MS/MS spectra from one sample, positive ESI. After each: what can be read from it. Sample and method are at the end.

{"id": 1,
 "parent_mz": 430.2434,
 "ions": [[103.038, 15], [147.044, 24, "C9H7O2+"], [161.060, 13, "C10H9O2+"], [179.070, 14, "C10H11O3+"], [231.138, 22, "C15H19O2+"], [263.164, 42, "C16H23O3+"], [293.175, 15, "C17H25O4+"], [349.201, 100, "C20H29O5+ (loss of CH7NO3)"], [363.134, 18], [395.206, 62, "C21H31O7+ (loss of H2O + NH3)"]]}
Annotation: C21H36NO8+; most likely C21H32O8 as [M+NH4]+. No structure assigned. Eluted at 7.7 min.

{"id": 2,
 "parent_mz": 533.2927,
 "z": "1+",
 "ions": [[389.251, 75, "C18H38NaO7+"], [461.272, 69, "C21H42NaO9+ (loss of C3H4O2)"], [533.293, 100, "precursor"]]}
Annotation: C24H46NaO11+; most likely C24H46O11 as [M+Na]+. No structure assigned. Eluted at 7.7 min.

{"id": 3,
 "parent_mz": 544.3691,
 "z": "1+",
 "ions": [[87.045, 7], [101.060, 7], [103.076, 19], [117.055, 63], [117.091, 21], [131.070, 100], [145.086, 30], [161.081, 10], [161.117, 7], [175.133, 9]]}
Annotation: Formula candidates: C25H54NO11+ 0.46. By mass alone: 161.117 C8H17O3+, 161.081 C7H13O4+, 145.086 C7H13O3+, 131.070 C6H11O3+, 117.091 C6H13O2+, 117.055 C5H9O3+, 103.076 C5H11O2+, 101.060 C5H9O2+. Eluted at 7.8 min.

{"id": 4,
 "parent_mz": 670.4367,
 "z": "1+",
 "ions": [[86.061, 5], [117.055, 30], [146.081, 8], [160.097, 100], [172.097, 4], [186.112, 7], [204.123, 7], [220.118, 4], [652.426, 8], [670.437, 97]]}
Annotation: Formula candidates: C32H64NO13+ 0.56; C36H66NO6P2+ 0.23. If C32H64NO13+: main product ions: 652.426 C32H62NO12+, 220.118 C9H18NO5+, 204.123 C9H18NO4+, 186.112 C9H16NO3+, 172.097 C8H14NO3+, 160.097 C7H14NO3+, 146.081 C6H12NO3+, 117.055 C5H9O3+, 86.061 C4H8NO+. Eluted at 7.8 min.

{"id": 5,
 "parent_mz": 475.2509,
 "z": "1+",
 "ions": [[331.209, 16, "C15H32NaO6+"], [394.231, 2], [403.230, 86, "C18H36NaO8+ (loss of C3H4O2)"], [417.245, 2], [440.238, 2], [475.251, 100, "precursor"]]}
Annotation: C21H40NaO10+; most likely C21H40O10 as [M+Na]+. No structure assigned. Eluted at 7.9 min.

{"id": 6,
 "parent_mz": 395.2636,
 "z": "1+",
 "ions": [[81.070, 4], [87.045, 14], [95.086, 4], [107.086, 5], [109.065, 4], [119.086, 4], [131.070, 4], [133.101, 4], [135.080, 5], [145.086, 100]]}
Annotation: Formula candidates: C19H39O8+ 0.76. If right, neutral C19H38O8, [M+H]+. If C19H39O8+: peaks explained: 145.086 C7H13O3+, 135.080 C9H11O+, 131.070 C6H11O3+, 107.086 C8H11+, 95.086 C7H11+, 87.045 C4H7O2+, 81.070 C6H9+. Eluted at 7.9 min.

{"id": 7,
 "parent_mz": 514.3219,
 "ions": [[103.039, 2], [103.076, 13, "C5H11O2+"], [115.076, 5, "C6H11O2+"], [117.055, 17, "C5H9O3+"], [117.091, 11, "C6H13O2+"], [131.070, 100, "C6H11O3+"], [145.086, 11, "C7H13O3+"], [175.133, 5, "C9H19O3+"], [189.112, 5, "C9H17O4+"]]}
Annotation: C23H48NO11+; most likely C23H44O11 as [M+NH4]+. No structure assigned. Eluted at 8.0 min.

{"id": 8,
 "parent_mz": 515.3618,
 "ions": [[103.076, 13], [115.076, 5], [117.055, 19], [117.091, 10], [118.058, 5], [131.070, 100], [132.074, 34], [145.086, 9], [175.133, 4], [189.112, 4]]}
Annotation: By mass alone: 145.086 C7H13O3+, 131.070 C6H11O3+, 117.091 C6H13O2+, 117.055 C5H9O3+, 103.076 C5H11O2+. Eluted at 8.1 min.

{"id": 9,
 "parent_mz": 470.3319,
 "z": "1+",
 "ions": [[87.045, 28, "C4H7O2+"], [115.076, 6, "C6H11O2+"], [117.055, 10, "C5H9O3+"], [117.091, 12, "C6H13O2+"], [131.070, 22, "C6H11O3+"], [143.107, 3], [145.086, 100, "C7H13O3+"], [175.133, 6, "C9H19O3+"], [203.128, 3], [233.174, 3]]}
Annotation: C22H48NO9+; most likely C22H44O9 as [M+NH4]+. No structure assigned. Eluted at 8.2 min.

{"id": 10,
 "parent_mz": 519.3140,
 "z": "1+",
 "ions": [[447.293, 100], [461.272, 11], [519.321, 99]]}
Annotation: Formula candidates: C30H47O5S+ 0.56. If right, neutral C30H46O5S, [M+H]+. If C30H47O5S+: peaks explained: 461.272 C27H41O4S+, 447.293 C27H43O3S+. Eluted at 8.2 min.

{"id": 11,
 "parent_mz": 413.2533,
 "ions": [[93.070, 19, "C7H9+"], [107.086, 15, "C8H11+"], [115.076, 12, "C6H11O2+"], [117.055, 37, "C5H9O3+"], [121.065, 20, "C8H9O+"], [121.101, 17, "C9H13+"], [133.101, 12, "C10H13+"], [135.117, 21, "C10H15+"], [163.112, 100, "C11H15O+"], [364.137, 40]]}
Annotation: C22H37O7+; most likely C22H36O7 as [M+H]+. No structure assigned. Eluted at 8.2 min.

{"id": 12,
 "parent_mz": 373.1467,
 "ions": [[95.086, 2, "C7H11+"], [107.086, 2, "C8H11+"], [117.055, 33, "C5H9O3+"], [118.058, 12], [121.101, 2, "C9H13+"], [161.081, 4, "C7H13O4+"], [162.084, 2], [309.184, 2], [355.190, 3], [373.147, 100, "precursor"]]}
Annotation: C15H26NaO9+; most likely C15H26O9 as [M+Na]+. No structure assigned. This ion alone may not settle the call. Eluted at 8.3 min.

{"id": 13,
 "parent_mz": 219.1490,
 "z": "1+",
 "ions": [[83.086, 6, "C6H11+"], [94.066, 75, "C6H8N+"], [100.112, 6, "C6H14N+"], [131.086, 3, "C10H11+ (loss of C3H8N2O)"], [137.071, 41, "C7H9N2O+ (loss of C6H10)"], [145.101, 5, "C11H13+ (loss of C2H6N2O)"], [159.117, 6, "C12H15+ (loss of CH4N2O)"], [173.132, 4], [201.127, 4], [219.150, 100, "precursor"]]}
Annotation: [M+H]+ of C13H18N2O, probably 1-cyclohexyl-3-phenylurea, O=C(Nc1ccccc1)NC1CCCCC1. Eluted at 8.3 min.
Structure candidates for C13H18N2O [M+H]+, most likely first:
- 77% 1-cyclohexyl-3-phenylurea, O=C(Nc1ccccc1)NC1CCCCC1
- 23% none of these

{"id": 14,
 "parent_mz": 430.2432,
 "ions": [[103.039, 15, "C4H7O3+"], [117.055, 100, "C5H9O3+"], [132.044, 28, "C8H6NO+"], [165.055, 10, "C9H9O3+"], [175.112, 22, "C12H15O+"], [249.148, 17, "C15H21O3+"], [307.107, 26], [335.185, 25, "C19H27O5+ (loss of C2H9NO3)"], [381.144, 11], [395.206, 52, "C21H31O7+ (loss of H2O + NH3)"]]}
Annotation: Best ion formula, uncertain: C21H36NO8+. Eluted at 8.4 min.

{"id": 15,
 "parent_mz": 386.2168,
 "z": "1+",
 "ions": [[103.039, 17, "C4H7O3+"], [115.076, 14, "C6H11O2+"], [117.055, 84, "C5H9O3+"], [175.112, 22, "C12H15O+"], [187.112, 20, "C13H15O+"], [229.122, 14], [249.148, 20, "C15H21O3+"], [291.159, 67, "C17H23O4+ (loss of C2H9NO3)"], [309.170, 22, "C17H25O5+ (loss of C2H7NO2)"], [351.180, 100, "C19H27O6+ (loss of H2O + NH3)"]]}
Annotation: C19H32NO7+; most likely C19H28O7 as [M+NH4]+. No structure assigned. Eluted at 8.4 min.

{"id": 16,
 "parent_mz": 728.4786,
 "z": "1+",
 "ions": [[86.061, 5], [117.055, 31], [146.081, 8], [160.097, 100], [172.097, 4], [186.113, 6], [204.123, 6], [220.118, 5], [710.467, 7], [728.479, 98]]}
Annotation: Formula candidates: C35H70NO14+ 0.61; C39H72NO7P2+ 0.38. If C35H70NO14+: fragments: 710.467 C35H68NO13+, 220.118 C9H18NO5+, 204.123 C9H18NO4+, 186.113 C9H16NO3+, 160.097 C7H14NO3+, 146.081 C6H12NO3+, 117.055 C5H9O3+, 86.061 C4H8NO+. Eluted at 8.5 min.

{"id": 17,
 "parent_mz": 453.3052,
 "ions": [[87.045, 15, "C4H7O2+"], [95.086, 3], [107.086, 3], [115.076, 3], [117.091, 8, "C6H13O2+"], [133.101, 3], [145.086, 100, "C7H13O3+"], [175.133, 3], [412.058, 5], [435.225, 4]]}
Annotation: Best ion formula, uncertain: C22H45O9+. Eluted at 8.5 min.

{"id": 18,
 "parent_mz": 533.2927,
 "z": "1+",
 "ions": [[117.055, 2], [389.251, 20, "C18H38NaO7+"], [461.272, 74, "C21H42NaO9+ (loss of C3H4O2)"], [475.288, 2], [533.293, 100, "precursor"]]}
Annotation: C24H46NaO11+; most likely C24H46O11 as [M+Na]+. No structure assigned. Eluted at 8.6 min.

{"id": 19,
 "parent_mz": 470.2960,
 "ions": [[87.045, 9, "C4H7O2+"], [115.076, 4], [117.055, 3], [117.091, 10, "C6H13O2+"], [131.070, 64, "C6H11O3+"], [145.086, 100, "C7H13O3+"], [175.133, 4, "C9H19O3+"], [203.127, 3], [233.174, 3]]}
Annotation: C21H44NO10+; most likely C21H40O10 as [M+NH4]+. No structure assigned. Eluted at 8.7 min.
Structure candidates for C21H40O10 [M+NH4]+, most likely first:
- 19% C=COCCOCCOCCOCCOCCOCCOCCOCCC(=O)OCC
- 81% none of these

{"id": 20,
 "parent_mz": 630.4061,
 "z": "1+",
 "ions": [[103.076, 14, "C5H11O2+"], [115.076, 3], [117.055, 15, "C5H9O3+"], [117.091, 7, "C6H13O2+"], [131.070, 100, "C6H11O3+"], [175.133, 3], [189.112, 5, "C9H17O4+"]]}
Annotation: Best ion formula, uncertain: C29H60NO13+. Eluted at 8.8 min.

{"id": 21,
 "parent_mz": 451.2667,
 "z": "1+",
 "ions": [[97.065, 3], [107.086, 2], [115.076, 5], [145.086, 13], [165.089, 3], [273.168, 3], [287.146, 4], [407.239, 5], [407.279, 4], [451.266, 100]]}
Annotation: By mass alone: 145.086 C7H13O3+, 115.076 C6H11O2+, 107.086 C8H11+, 97.065 C6H9O+. Eluted at 8.9 min.

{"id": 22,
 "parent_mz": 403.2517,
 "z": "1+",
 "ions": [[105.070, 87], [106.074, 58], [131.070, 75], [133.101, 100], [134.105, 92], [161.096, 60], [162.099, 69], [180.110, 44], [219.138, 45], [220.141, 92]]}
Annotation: C20H36NO7+; most likely C20H32O7 as [M+NH4]+. No structure assigned. The selected precursor is its M+1 isotope peak. Eluted at 9.0 min.

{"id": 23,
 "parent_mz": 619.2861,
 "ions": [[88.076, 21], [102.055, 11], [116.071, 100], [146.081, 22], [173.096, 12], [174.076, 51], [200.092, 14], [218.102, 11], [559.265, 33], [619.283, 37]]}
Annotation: Formula candidates: C31H43N2O11+ 0.64. If right, neutral C31H42N2O11, [M+H]+. If C31H43N2O11+: fragment formulas: 559.265 C29H39N2O9+, 218.102 C9H16NO5+, 200.092 C9H14NO4+, 174.076 C7H12NO4+, 173.096 C12H13O+, 146.081 C6H12NO3+, 116.071 C5H10NO2+, 102.055 C4H8NO2+, 88.076 C4H10NO+. Losses from the precursor: C2H4O2 to 559.265. Eluted at 9.0 min.

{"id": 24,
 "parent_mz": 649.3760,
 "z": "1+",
 "ions": [[447.294, 1], [505.335, 56, "C24H50NaO9+"], [577.356, 48, "C27H54NaO11+ (loss of C3H4O2)"], [649.377, 100, "precursor"]]}
Annotation: Best ion formula, uncertain: C30H58NaO13+. Eluted at 9.1 min.

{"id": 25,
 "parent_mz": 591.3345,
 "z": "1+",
 "ions": [[447.293, 27, "C21H44NaO8+"], [519.314, 68, "C24H48NaO10+ (loss of C3H4O2)"], [591.335, 100, "precursor"]]}
Annotation: Best ion formula, uncertain: C27H52NaO12+. Eluted at 9.2 min.

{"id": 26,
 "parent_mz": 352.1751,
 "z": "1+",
 "ions": [[88.076, 15, "C4H10NO+"], [116.071, 100, "C5H10NO2+"], [117.055, 8, "C5H9O3+"], [146.081, 15, "C6H12NO3+"], [173.096, 19, "C12H13O+"], [174.076, 13, "C7H12NO4+"], [200.092, 11, "C9H14NO4+"], [218.102, 6, "C9H16NO5+"], [292.154, 30, "C16H22NO4+ (loss of C2H4O2)"], [352.175, 31, "precursor"]]}
Annotation: C18H26NO6+; most likely C18H25NO6 as [M+H]+. No structure assigned. Likely class: Carboxylic acids and derivatives. Eluted at 9.2 min.

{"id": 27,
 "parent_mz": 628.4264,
 "ions": [[87.045, 2], [97.065, 11, "C6H9O+"], [103.076, 12, "C5H11O2+"], [115.076, 38, "C6H11O2+"], [117.091, 10, "C6H13O2+"], [131.070, 100, "C6H11O3+"], [175.133, 4, "C9H19O3+"], [189.112, 4]]}
Annotation: C30H62NO12+; most likely C30H58O12 as [M+NH4]+. No structure assigned. Eluted at 9.3 min.

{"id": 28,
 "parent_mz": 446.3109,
 "ions": [[88.076, 17], [105.070, 13, "C8H9+"], [107.086, 17, "C8H11+"], [116.071, 100], [135.080, 30, "C9H11O+"], [146.081, 20], [147.117, 86, "C11H15+"], [174.076, 15, "C7H12NO4+"], [267.138, 19], [386.196, 19]]}
Annotation: Best ion formula, uncertain: C23H44NO7+. A better scan would help confirm this. Eluted at 9.3 min.

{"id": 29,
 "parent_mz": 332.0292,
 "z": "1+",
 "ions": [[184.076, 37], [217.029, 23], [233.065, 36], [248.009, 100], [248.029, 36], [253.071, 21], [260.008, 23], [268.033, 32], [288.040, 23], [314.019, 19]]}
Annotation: Formula candidates: C14H10ClF3NO3+ 0.16; C13H10F3NO4P+ 0.08. Losses from the precursor: H2O to 314.019, CO2 to 288.040. Eluted at 9.5 min.

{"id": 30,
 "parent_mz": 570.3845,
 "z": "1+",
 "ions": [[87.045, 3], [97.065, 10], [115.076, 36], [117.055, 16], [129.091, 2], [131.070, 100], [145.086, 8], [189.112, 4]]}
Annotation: Formula candidates: C27H56NO11+ 0.83. If right, neutral C27H52O11, [M+NH4]+. If C27H56NO11+: main product ions: 145.086 C7H13O3+, 131.070 C6H11O3+, 117.055 C5H9O3+, 115.076 C6H11O2+, 97.065 C6H9O+. Eluted at 9.5 min.

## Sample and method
Source given for the study: environmental samples
MS platform: Q Exactive
Preparation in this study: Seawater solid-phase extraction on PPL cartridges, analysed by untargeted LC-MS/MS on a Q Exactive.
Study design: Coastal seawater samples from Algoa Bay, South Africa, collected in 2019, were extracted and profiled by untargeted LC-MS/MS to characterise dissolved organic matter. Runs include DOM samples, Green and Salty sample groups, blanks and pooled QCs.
Material: coastal sea water DOM
Extract: PPL solid-phase extraction
Title: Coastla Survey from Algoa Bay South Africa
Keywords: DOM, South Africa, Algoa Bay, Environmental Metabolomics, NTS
